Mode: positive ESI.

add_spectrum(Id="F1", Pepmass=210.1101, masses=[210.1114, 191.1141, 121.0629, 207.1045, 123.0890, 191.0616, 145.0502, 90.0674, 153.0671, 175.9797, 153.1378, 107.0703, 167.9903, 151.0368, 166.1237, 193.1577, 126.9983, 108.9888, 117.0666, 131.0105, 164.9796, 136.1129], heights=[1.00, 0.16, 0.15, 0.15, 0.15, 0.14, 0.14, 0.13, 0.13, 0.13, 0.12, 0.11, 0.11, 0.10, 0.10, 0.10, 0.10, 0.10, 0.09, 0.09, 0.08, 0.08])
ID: Best ion formula, uncertain: C9H17NNaO3+. This ion alone may not settle the call. RT 3.0 min.

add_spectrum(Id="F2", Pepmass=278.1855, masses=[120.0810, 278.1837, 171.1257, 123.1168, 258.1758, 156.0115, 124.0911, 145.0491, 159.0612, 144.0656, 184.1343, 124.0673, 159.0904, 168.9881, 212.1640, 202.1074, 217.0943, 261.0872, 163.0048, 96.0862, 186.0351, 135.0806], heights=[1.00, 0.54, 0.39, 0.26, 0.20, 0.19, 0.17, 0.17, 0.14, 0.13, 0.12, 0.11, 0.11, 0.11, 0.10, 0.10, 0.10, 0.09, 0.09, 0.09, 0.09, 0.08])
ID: Small ions: 135.0806 C9H11O+, 123.1168 C9H15+, 120.0810 C8H10N+. Often a marker: 120.0810 (phenylalanine immonium); isomers are possible. RT 3.0 min.

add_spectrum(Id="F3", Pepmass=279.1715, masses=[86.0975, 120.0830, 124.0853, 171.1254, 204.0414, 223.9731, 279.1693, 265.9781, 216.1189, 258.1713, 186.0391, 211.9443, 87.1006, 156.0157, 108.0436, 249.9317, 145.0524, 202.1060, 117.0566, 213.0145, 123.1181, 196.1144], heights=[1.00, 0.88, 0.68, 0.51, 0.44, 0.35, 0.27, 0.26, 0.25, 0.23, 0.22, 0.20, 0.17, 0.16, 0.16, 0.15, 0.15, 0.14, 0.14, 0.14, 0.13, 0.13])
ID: Ion formula C15H23N2O3+; adduct and structure open. A better scan would help confirm this. Some main peaks are unassigned, so the spectrum may be mixed. RT 3.0 min.

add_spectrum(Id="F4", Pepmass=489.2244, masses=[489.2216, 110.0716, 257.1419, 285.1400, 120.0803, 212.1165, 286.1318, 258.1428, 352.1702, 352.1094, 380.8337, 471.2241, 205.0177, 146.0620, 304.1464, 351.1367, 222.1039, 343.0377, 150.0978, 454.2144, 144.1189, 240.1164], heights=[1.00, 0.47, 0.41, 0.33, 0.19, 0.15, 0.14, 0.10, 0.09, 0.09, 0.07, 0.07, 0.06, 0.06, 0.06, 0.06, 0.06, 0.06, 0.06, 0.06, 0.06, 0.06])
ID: Best ion formula, uncertain: C26H29N6O4+. Confidence 0.58. RT 3.0 min.
Assigned peaks: 110.0716 = C5H8N3+ | 120.0803 = C8H10N+ | 212.1165 = C10H16N2O3+• | 222.1039 = C16H14O+• | 257.1419 = C16H19NO2+• | 286.1318 = C16H18N2O3+• | 304.1464 = C21H20O2+• | 489.2216 = precursor
Chance of each structure for C26H28N6O4 [M+H]+: NC(Cc1cnc[nH]1)C(=O)NC(Cc1ccccc1)C(=O)NC(Cc1c[nH]c2ccccc12)C(=O)O: 0.30 | NC(Cc1ccccc1)C(=O)NC(Cc1cnc[nH]1)C(=O)NC(Cc1c[nH]c2ccccc12)C(=O)O: 0.14 | none of these: 0.56

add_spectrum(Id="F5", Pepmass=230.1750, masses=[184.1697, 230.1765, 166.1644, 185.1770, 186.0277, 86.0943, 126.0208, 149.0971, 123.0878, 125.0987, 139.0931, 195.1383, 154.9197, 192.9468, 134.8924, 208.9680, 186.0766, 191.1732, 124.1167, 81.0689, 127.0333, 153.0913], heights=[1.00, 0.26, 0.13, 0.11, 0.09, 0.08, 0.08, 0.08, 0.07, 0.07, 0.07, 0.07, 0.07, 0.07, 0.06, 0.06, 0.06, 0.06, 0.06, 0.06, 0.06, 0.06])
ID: Likely formula C12H23NO3 ([M+H]+, ion C12H24NO3+). Class: Carboxylic acids and derivatives. Confidence 0.82. RT 3.1 min.
Assigned peaks: 153.0913 = C9H13O2+ (C3H11NO lost) | 184.1697 = C11H22NO+ (CH2O2 lost) | 195.1383 = C12H19O2+ (H2O + NH3 lost) | 230.1765 = precursor

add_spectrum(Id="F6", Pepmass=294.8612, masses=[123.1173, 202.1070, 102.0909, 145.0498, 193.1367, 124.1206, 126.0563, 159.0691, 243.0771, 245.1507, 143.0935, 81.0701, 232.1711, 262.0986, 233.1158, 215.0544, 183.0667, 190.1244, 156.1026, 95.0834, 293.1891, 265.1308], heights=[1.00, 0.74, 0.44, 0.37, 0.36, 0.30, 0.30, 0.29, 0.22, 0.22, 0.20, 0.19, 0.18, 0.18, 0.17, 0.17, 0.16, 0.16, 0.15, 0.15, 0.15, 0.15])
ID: Small ions: 81.0701 C6H9+. RT 3.2 min.

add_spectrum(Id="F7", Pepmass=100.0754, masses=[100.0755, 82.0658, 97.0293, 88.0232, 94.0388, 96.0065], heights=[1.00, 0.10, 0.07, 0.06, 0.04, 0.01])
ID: Best ion formula, uncertain: C5H10NO+. A better scan would help confirm this. RT 3.2 min.

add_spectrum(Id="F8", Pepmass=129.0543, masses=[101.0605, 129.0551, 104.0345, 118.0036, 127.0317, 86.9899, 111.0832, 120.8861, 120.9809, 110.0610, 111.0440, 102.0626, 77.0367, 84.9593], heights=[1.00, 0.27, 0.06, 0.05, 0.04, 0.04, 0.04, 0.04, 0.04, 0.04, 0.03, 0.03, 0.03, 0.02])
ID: Likely formula C6H8O3 ([M+H]+, ion C6H9O3+). A better scan would help confirm this. Confidence 0.81. RT 3.2 min.
Assigned peaks: 101.0605 = C5H9O2+ (CO lost) | 129.0551 = precursor
Chance of each structure for C6H8O3 [M+H]+: 5-hydroxy-4-methoxypenta-2,4-dienal, COC(C=CC=O)=CO: 0.06 | [(E)-4-oxopent-2-en-3-yl] formate, CC=C(OC=O)C(C)=O: 0.03 | Furaneol, CC1=C(O)C(=O)C(C)O1: 0.03 | none of these: 0.88

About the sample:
Species: Homo sapiens
Acquired on: maXis 4G
Preparation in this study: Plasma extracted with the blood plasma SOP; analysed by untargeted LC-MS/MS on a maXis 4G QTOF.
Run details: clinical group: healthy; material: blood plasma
Project: Nobel twin study blood plasma
